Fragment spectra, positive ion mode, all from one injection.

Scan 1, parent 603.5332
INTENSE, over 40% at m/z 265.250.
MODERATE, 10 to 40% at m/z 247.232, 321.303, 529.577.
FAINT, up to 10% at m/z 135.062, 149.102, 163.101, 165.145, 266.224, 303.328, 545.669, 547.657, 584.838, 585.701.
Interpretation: The ion is C39H71O4+. A better scan would help confirm this. Retention 67.7 min.

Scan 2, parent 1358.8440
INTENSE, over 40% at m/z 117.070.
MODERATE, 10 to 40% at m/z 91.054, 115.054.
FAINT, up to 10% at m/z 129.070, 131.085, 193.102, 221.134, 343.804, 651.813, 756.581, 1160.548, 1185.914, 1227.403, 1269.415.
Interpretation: Small ions: 131.085 C10H11+, 117.070 C9H9+, 115.054 C9H7+, 91.054 C7H7+. Possible markers: 91.054 (benzyl or tropylium). Retention 67.9 min.

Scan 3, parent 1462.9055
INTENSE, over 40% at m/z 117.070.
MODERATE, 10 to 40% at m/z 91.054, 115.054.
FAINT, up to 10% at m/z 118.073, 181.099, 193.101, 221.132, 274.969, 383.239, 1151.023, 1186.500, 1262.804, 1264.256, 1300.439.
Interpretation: Small ions: 117.070 C9H9+, 115.054 C9H7+, 91.054 C7H7+. Possible markers: 91.054 (benzyl or tropylium). Retention 68.6 min.

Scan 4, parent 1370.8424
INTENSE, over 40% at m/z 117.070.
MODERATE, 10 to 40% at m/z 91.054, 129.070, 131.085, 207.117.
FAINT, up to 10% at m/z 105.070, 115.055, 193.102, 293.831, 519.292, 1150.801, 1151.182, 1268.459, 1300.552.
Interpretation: Small ions: 131.085 C10H11+, 129.070 C10H9+, 117.070 C9H9+, 115.055 C9H7+, 105.070 C8H9+, 91.054 C7H7+. Possible markers: 91.054 (benzyl or tropylium). Retention 68.5 min.

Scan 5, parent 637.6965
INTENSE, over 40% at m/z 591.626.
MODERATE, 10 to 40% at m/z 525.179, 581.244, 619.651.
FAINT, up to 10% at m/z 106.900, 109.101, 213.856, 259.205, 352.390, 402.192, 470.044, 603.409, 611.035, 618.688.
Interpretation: Reads as inorganic or metal-containing ion. Retention 68.8 min.

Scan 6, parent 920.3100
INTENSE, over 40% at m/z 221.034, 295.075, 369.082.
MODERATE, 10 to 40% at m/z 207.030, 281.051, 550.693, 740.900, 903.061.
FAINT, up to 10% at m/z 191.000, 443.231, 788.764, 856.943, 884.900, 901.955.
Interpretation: Reads as siloxane background ion. A better scan would help confirm this. Retention 67.5 min.

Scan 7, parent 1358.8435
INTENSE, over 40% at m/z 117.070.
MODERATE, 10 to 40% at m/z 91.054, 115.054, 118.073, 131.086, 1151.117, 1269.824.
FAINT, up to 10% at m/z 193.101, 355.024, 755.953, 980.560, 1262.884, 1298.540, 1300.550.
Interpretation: Small ions: 131.086 C10H11+, 117.070 C9H9+, 115.054 C9H7+, 91.054 C7H7+. Possible markers: 91.054 (benzyl or tropylium). Retention 68.0 min.

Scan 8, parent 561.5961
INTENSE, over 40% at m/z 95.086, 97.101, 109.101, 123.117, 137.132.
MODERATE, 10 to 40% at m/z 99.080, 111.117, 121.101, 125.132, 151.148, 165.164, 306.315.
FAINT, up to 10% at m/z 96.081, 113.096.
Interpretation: Tentative formulas, best first: C39H77O+, score 0.54. If right, neutral C39H76O, [M+H]+. Under C39H77O+: fragment formulas: 165.164 C12H21+, 151.148 C11H19+, 137.132 C10H17+, 125.132 C9H17+, 123.117 C9H15+, 121.101 C9H13+, 113.096 C7H13O+, 111.117 C8H15+, 109.101 C8H13+, 99.080 C6H11O+, 97.101 C7H13+, 95.086 C7H11+. Retention 68.1 min.

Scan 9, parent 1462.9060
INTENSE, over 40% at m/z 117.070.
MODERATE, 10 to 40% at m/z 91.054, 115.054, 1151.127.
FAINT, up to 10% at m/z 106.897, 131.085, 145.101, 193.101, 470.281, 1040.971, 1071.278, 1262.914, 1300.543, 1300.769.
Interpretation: Small ions: 131.085 C10H11+, 117.070 C9H9+, 115.054 C9H7+, 91.054 C7H7+. Possible markers: 91.054 (benzyl or tropylium). Retention 68.6 min.

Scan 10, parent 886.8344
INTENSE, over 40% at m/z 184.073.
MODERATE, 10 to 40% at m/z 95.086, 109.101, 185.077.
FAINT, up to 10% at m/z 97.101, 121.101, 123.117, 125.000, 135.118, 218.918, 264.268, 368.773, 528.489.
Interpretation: Small ions: 123.117 C9H15+, 109.101 C8H13+, 95.086 C7H11+. Retention 68.2 min.

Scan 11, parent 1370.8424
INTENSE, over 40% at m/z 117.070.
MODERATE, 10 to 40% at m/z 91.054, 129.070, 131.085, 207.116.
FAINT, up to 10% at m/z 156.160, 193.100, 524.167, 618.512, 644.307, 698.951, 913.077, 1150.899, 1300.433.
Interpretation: Small ions: 131.085 C10H11+, 129.070 C10H9+, 117.070 C9H9+, 91.054 C7H7+. Possible markers: 91.054 (benzyl or tropylium). Retention 68.5 min.

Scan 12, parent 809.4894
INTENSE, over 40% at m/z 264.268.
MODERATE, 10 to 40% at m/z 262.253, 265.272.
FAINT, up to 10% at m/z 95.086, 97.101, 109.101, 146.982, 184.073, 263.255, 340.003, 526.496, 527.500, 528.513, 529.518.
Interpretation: Small ions: 109.101 C8H13+, 95.086 C7H11+. Retention 67.4 min.

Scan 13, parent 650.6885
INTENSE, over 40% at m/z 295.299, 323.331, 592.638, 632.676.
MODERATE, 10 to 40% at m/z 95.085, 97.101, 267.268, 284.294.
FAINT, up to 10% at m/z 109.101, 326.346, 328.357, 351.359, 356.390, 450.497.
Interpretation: Precursor loses H2O to 632.676. Small ions: 109.101 C8H13+, 97.101 C7H13+, 95.085 C7H11+. Retention 68.4 min.

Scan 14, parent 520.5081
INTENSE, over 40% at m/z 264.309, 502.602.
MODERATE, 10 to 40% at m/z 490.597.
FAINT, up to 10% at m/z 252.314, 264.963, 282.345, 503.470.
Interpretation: The ion is C34H66NO2+. A better scan would help confirm this. Much of the strong signal is not assigned to this ion. Retention 68.4 min.

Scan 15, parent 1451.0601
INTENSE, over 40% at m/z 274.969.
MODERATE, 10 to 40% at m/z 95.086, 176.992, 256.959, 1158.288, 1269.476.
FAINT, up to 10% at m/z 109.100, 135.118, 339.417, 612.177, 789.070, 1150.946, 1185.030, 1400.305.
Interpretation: Small ions: 135.118 C10H15+, 109.100 C8H13+, 95.086 C7H11+. Retention 67.4 min.

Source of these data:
Sample origin: Homo sapiens
Acquired on: LTQ Orbitrap Velos
Sample metadata: material: primary human airway epithelial cells; time: 12 h; method: lipidomics, positive mode, LC-MS/MS, LTQ Orbitrap Velos; treatment: icMERS-CoV infection; extract: MPLEx chloroform/methanol, lipid phase
Project: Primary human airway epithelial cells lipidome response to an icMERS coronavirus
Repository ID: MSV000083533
